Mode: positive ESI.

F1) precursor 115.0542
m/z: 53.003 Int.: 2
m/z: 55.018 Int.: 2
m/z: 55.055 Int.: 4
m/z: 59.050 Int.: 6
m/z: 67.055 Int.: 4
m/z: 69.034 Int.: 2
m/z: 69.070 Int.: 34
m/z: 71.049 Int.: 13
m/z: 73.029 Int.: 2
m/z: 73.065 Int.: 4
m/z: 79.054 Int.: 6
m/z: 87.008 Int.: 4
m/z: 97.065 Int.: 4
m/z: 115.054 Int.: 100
The ion is C9H7+. May be an in-source fragment. It comes off at 277 s.

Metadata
Source given for the study: environmental samples
MS platform: Q Exactive
Method: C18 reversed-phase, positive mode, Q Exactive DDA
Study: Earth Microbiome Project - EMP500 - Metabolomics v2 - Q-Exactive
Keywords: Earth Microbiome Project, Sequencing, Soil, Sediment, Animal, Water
